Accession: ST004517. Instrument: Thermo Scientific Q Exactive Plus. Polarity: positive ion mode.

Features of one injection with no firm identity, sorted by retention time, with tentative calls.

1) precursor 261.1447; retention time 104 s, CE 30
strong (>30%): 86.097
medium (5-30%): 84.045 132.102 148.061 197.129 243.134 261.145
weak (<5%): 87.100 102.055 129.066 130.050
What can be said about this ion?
[M+H]+ of C11H20N2O5; probably Leu-Glu, CC(C)CC(N)C(=O)NC(CCC(=O)O)C(=O)O or a near isomer. Likely class: Carboxylic acids and derivatives. Estimated probability 0.88.
Structure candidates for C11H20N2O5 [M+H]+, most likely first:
0.88 Leu-Glu, CC(C)CC(N)C(=O)NC(CCC(=O)O)C(=O)O
0.12 none of these

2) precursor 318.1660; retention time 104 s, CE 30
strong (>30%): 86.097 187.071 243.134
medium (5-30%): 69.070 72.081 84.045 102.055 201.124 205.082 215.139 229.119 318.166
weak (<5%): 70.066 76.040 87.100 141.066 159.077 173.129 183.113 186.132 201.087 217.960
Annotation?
Neutral losses: C2H5NO2 to 243.134. [M+H]+ of C13H23N3O6; a weak lead is Ile-Glu-Gly, CCC(C)C(N)C(=O)NC(CCC(=O)O)C(=O)NCC(=O)O or something close to it. Likely class: Polypeptides. Estimated probability 0.52.
Structure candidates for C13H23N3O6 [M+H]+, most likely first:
0.52 Ile-Glu-Gly, CCC(C)C(N)C(=O)NC(CCC(=O)O)C(=O)NCC(=O)O
0.03 Leu-Glu-Gly, CC(C)CC(N)C(=O)NC(CCC(=O)O)C(=O)NCC(=O)O
0.45 none of these

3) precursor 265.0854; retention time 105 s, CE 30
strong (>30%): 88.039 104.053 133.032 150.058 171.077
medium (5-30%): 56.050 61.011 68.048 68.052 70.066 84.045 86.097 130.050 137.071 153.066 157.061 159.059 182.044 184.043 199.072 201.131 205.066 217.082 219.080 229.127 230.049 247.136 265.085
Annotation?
Neutral losses: H2O + NH3 to 230.049, CH2O2 to 219.080. [M+H]+ of C9H16N2O5S; a weak lead is Asp-Met, CSCCC(NC(=O)C(N)CC(=O)O)C(=O)O or something close to it. Likely class: Carboxylic acids and derivatives. Estimated probability 0.61.
Structure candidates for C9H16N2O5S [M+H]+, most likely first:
0.61 Asp-Met, CSCCC(NC(=O)C(N)CC(=O)O)C(=O)O
0.39 none of these

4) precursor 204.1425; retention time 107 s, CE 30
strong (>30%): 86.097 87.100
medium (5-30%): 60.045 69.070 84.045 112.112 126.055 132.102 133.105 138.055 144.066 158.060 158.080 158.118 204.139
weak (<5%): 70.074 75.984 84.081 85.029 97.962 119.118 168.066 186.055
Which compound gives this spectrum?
Ion C9H19N2O3+, likely [M+H]+ of C9H18N2O3; structure open. Likely class: Carboxylic acids and derivatives. The selected precursor is its M+1 isotope peak. Estimated probability 0.92.

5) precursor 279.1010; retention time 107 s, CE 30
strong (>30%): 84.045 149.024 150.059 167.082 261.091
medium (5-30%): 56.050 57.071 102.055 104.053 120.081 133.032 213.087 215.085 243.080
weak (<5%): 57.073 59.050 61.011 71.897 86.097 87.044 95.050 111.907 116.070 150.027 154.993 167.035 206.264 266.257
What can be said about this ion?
Neutral losses: H2O to 261.091, CH2O2 + H2O to 215.085, C5H7NO3 to 150.059. [M+H]+ of C10H18N2O5S; a weak lead is Glu-Met, CSCCC(NC(=O)C(N)CCC(=O)O)C(=O)O or something close to it. Likely class: Carboxylic acids and derivatives. Estimated probability 0.61.
Structure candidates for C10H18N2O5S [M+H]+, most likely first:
0.61 Glu-Met, CSCCC(NC(=O)C(N)CCC(=O)O)C(=O)O
0.39 none of these

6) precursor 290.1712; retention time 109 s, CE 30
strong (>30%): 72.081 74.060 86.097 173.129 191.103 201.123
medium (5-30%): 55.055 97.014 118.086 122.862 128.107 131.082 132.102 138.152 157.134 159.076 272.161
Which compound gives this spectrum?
Neutral losses: H2O to 272.161. [M+H]+ of C12H23N3O5; a weak lead is Val-Thr-Ala, CC(NC(=O)C(NC(=O)C(N)C(C)C)C(C)O)C(=O)O or something close to it. Estimated probability 0.50.
Structure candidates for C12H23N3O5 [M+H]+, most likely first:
0.41 Val-Thr-Ala, CC(NC(=O)C(NC(=O)C(N)C(C)C)C(C)O)C(=O)O
0.59 none of these

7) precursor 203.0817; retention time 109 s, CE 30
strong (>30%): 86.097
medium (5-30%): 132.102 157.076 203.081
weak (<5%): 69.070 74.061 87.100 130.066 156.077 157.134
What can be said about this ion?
By mass alone: 157.076 C10H9N2+. The spectrum may be mixed.

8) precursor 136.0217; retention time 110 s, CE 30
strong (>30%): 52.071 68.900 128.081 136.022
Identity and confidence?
Best ion formula, uncertain: C7H6NS+. Much of the strong signal is not assigned to this ion.

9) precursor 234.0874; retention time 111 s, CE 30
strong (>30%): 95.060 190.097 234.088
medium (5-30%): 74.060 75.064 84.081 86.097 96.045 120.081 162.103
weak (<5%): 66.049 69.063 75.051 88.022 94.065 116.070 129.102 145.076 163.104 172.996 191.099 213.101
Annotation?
Neutral losses: CO2 to 190.097. Best ion formula, uncertain: C11H12N3O3+. This spectrum alone may not be enough to confirm it. Estimated probability 0.79.
Structure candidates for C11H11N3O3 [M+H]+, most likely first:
0.12 O=Cc1cccn1C(Cc1cnc[nH]1)C(=O)O (in silico)
0.88 none of these

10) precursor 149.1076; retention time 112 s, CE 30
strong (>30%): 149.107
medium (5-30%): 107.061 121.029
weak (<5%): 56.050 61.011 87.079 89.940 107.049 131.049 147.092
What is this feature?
Neutral losses: C3H6 to 107.061. By mass alone: 147.092 C9H11N2+, 107.061 C6H7N2+. The spectrum may be mixed.

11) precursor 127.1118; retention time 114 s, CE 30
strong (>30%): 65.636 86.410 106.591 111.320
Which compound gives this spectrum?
Best ion formula, uncertain: C8H15O+. This scan alone may not settle the call. Much of the strong signal is not assigned to this ion. The spectrum may be mixed.

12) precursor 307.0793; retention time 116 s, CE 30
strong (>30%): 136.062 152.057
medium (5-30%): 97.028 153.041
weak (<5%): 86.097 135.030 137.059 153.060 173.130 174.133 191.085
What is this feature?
By mass alone: 136.062 C5H6N5+, 97.028 C5H5O2+. Commonly read as 136.062 (protonated adenine), though other structures fit. Formula candidates: C11H11N6O5+, score 0.09.

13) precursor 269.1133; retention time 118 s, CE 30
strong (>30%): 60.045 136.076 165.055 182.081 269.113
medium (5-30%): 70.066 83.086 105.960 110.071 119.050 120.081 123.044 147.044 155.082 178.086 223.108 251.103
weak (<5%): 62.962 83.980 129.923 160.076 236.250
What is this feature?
Neutral losses: CH2O2 to 223.108. [M+H]+ of C12H16N2O5; probably Ser-Tyr, NC(CO)C(=O)NC(Cc1ccc(O)cc1)C(=O)O or a near isomer. Likely class: Carboxylic acids and derivatives. Estimated probability 0.74.
Structure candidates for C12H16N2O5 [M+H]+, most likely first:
0.74 Ser-Tyr, NC(CO)C(=O)NC(Cc1ccc(O)cc1)C(=O)O
0.26 none of these

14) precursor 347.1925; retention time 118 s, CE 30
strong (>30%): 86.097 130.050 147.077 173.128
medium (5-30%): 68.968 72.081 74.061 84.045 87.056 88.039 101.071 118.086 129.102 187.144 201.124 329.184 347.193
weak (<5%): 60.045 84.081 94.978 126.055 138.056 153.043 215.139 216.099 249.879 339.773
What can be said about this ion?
Ion C14H27N4O6+, likely [M+H]+ of C14H26N4O6; structure open. Estimated probability 0.97.
Structure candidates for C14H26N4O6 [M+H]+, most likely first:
0.08 Leu-Ser-Gln, CC(C)CC(N)C(=O)NC(CO)C(=O)NC(CCC(N)=O)C(=O)O
0.06 Ser-Leu-Gln, CC(C)CC(NC(=O)C(N)CO)C(=O)NC(CCC(N)=O)C(=O)O
0.86 none of these

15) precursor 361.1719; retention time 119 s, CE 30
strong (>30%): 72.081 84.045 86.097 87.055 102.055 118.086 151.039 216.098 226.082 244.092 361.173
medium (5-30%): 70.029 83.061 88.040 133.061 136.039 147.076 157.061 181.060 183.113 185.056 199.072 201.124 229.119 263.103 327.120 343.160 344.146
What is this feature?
Neutral losses: NH3 to 344.146. [M+H]+ of C14H24N4O7; a weak lead is Asn-Glu-Val, CC(C)C(NC(=O)C(CCC(=O)O)NC(=O)C(N)CC(N)=O)C(=O)O or something close to it. Estimated probability 0.65.
Structure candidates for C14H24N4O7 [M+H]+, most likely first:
0.65 Asn-Glu-Val, CC(C)C(NC(=O)C(CCC(=O)O)NC(=O)C(N)CC(N)=O)C(=O)O
0.35 none of these
